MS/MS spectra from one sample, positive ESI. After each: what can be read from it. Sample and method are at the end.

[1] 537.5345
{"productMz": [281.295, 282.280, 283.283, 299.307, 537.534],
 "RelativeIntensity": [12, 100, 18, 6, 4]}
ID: [M+H]+ of C34H68N2O2; a weak lead is N-[2-(hexadecanoylamino)ethyl]hexadecanamide, CCCCCCCCCCCCCCCC(=O)NCCNC(=O)CCCCCCCCCCCCCCC or something close to it. Likely class: Fatty Acyls. Eluted at 327 s.
Structure candidates for C34H68N2O2 [M+H]+, most likely first: N-[2-(hexadecanoylamino)ethyl]hexadecanamide, CCCCCCCCCCCCCCCC(=O)NCCNC(=O)CCCCCCCCCCCCCCC, p=0.68; other, p=0.32
Peak formulas, by exact mass: 281.295 C18H37N2+; 282.280 C18H36NO+; 299.307 C18H39N2O+; 537.534 precursor

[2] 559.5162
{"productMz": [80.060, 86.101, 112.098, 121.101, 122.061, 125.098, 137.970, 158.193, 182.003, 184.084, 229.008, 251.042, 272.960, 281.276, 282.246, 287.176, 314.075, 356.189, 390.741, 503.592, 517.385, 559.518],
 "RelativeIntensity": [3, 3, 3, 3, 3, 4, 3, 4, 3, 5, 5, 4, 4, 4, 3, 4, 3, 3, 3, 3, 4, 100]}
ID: Composition C34H68N2NaO2+; not identified further. This ion alone may not settle the call. Eluted at 330 s.

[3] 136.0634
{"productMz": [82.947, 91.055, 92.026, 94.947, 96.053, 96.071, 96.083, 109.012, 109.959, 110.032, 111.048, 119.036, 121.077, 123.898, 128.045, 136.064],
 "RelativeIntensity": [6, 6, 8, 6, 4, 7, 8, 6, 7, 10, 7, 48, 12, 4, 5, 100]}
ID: Best ion formula, uncertain: C5H6N5+. Eluted at 330 s.

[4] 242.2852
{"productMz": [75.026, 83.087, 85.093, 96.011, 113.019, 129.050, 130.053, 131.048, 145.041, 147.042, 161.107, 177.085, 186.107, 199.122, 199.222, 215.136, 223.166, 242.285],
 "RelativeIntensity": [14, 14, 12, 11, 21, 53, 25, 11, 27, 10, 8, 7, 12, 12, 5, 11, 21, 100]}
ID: Best ion formula, uncertain: C16H36N+. A better scan would help confirm this. Much of the strong signal is not assigned to this ion. Eluted at 337 s.

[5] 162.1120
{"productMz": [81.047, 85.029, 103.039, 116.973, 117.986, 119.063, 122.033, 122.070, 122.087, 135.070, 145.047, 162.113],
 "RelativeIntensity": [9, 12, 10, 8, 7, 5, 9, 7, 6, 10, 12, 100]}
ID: Best ion formula, uncertain: C7H16NO3+. Eluted at 343 s.

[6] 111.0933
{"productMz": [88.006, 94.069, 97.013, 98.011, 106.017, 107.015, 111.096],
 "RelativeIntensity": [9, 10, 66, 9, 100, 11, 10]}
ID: Best ion formula, uncertain: C6H11N2+. Much of the strong signal is not assigned to this ion. Eluted at 347 s.

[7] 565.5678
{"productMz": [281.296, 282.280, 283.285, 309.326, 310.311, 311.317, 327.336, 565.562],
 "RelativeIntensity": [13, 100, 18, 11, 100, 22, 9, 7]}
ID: [M+H]+ of C36H72N2O2; probably N-[2-(hexadecanoylamino)ethyl]octadecanamide, CCCCCCCCCCCCCCCCCC(=O)NCCNC(=O)CCCCCCCCCCCCCCC or a near isomer. Eluted at 348 s.
Structure candidates for C36H72N2O2 [M+H]+, most likely first: N-[2-(hexadecanoylamino)ethyl]octadecanamide, CCCCCCCCCCCCCCCCCC(=O)NCCNC(=O)CCCCCCCCCCCCCCC, p=0.72; other, p=0.28
Peak formulas, by exact mass: 281.296 C18H37N2+; 282.280 C18H36NO+; 309.326 C20H41N2+; 310.311 C20H40NO+; 327.336 C20H43N2O+

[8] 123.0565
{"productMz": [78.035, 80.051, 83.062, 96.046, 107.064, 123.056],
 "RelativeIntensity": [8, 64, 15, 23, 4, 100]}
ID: [M+H]+ of C6H6N2O, probably Nicotinamide, NC(=O)c1cccnc1. Likely class: Pyridines and derivatives. Eluted at 351 s.
Structure candidates for C6H6N2O [M+H]+, most likely first: Nicotinamide, NC(=O)c1cccnc1, p=0.87; other, p=0.13
Peak formulas, by exact mass: 78.035 C5H4N+ loss of CH3NO; 80.051 C5H6N+ loss of HNCO; 96.046 C5H6NO+ loss of HCN; 123.056 precursor

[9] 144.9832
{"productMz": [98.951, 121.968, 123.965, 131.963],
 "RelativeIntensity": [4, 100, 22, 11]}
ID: Best ion formula, uncertain: C5H2N2NaS+. A better scan would help confirm this. Much of the strong signal is not assigned to this ion. Eluted at 356 s.

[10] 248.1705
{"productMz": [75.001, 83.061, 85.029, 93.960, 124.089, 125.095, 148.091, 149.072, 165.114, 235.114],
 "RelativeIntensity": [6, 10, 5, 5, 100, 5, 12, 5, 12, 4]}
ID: Best ion formula, uncertain: C12H19N6+. What was isolated is the M+1 isotope of that ion. Eluted at 358 s.

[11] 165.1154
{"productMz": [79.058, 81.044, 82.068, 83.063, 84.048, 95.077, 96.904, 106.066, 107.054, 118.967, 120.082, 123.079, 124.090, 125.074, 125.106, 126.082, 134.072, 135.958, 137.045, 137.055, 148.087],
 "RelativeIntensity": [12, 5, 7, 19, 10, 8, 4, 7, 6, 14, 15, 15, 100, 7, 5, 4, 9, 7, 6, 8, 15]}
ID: Best ion formula, uncertain: C8H13N4+. A better scan would help confirm this. Eluted at 361 s.
Peak formulas, by exact mass: 81.044 C4H5N2+ loss of C4H8N2; 83.063 C4H7N2+ loss of C4H6N2; 106.066 C7H8N+ loss of CH5N3; 124.090 C6H10N3+ loss of C2H3N; 134.072 C7H8N3+ loss of CH5N; 148.087 C8H10N3+ loss of NH3

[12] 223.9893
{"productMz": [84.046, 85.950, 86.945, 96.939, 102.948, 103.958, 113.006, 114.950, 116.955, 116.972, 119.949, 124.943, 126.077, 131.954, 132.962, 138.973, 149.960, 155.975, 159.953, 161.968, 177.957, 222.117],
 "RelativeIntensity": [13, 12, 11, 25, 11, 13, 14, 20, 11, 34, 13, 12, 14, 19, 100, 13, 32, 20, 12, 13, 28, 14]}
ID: Reads as inorganic or metal-containing ion. A better scan would help confirm this. Eluted at 366 s.

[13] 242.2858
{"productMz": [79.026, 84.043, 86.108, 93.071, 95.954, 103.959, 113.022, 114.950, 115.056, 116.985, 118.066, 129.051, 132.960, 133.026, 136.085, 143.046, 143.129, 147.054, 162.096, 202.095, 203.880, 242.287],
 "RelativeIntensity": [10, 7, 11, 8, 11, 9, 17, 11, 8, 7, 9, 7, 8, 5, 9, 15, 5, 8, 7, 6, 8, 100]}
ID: Best ion formula, uncertain: C16H36N+. A better scan would help confirm this. Eluted at 368 s.

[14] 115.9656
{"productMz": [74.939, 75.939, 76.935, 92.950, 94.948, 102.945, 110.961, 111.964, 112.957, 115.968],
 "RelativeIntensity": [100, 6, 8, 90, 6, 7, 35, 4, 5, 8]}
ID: Reads as inorganic or metal-containing ion. Eluted at 371 s.

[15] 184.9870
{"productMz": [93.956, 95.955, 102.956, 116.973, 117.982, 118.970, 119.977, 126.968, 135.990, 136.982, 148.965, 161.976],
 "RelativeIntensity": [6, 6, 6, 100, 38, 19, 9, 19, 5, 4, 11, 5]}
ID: Reads as inorganic or metal-containing ion. Eluted at 371 s.

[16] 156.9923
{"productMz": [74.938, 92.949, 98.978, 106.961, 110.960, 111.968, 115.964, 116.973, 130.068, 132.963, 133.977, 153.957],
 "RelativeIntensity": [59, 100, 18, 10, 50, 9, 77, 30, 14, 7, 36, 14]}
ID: Reads as inorganic or metal-containing ion. Eluted at 377 s.

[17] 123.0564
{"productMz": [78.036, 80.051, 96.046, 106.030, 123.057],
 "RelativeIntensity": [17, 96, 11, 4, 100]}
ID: [M+H]+ of C6H6N2O, probably Nicotinamide, NC(=O)c1cccnc1. Eluted at 386 s.
Structure candidates for C6H6N2O [M+H]+, most likely first: Nicotinamide, NC(=O)c1cccnc1, p=0.89; other, p=0.11
Peak formulas, by exact mass: 78.036 C5H4N+ loss of CH3NO; 80.051 C5H6N+ loss of HNCO; 96.046 C5H6NO+ loss of HCN; 106.030 C6H4NO+ loss of NH3; 123.057 precursor

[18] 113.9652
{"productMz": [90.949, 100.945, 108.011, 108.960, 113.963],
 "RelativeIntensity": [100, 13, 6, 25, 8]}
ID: Probably not a sample metabolite as such: iron adduct ion, FeC2H4NO+. A better scan would help confirm this. Eluted at 395 s.

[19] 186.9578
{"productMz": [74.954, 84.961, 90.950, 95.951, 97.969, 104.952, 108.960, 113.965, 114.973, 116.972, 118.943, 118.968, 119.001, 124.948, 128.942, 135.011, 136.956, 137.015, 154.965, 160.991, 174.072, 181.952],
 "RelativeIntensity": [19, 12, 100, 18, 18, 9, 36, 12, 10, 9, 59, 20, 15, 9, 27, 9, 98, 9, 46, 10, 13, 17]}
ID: Reads as inorganic or metal-containing ion. Eluted at 403 s.

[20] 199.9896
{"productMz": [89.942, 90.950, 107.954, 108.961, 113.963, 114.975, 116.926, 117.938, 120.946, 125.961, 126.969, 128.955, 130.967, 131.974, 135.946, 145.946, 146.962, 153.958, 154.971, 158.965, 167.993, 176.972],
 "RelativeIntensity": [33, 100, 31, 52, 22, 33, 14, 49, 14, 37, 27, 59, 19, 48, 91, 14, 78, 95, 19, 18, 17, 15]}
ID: Reads as inorganic or metal-containing ion. Eluted at 403 s.

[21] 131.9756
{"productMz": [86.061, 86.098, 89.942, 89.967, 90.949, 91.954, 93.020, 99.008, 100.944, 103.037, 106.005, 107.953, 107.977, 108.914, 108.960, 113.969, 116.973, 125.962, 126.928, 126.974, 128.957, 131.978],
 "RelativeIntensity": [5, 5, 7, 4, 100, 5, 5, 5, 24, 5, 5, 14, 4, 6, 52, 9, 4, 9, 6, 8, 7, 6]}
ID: Reads as inorganic or metal-containing ion. Eluted at 405 s.

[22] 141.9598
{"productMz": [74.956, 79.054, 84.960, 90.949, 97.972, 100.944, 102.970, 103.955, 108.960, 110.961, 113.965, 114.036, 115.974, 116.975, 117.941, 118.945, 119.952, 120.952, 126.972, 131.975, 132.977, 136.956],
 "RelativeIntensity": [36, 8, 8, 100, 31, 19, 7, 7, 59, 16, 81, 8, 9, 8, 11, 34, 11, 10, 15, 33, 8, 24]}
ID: Reads as inorganic or metal-containing ion. Eluted at 406 s.

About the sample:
Sample origin: Mus musculus
MS platform: maXis
Study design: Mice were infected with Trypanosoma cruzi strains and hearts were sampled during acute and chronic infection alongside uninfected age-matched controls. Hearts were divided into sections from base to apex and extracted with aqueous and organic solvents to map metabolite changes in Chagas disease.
Health: uninfected control
Material: heart tissue
Title: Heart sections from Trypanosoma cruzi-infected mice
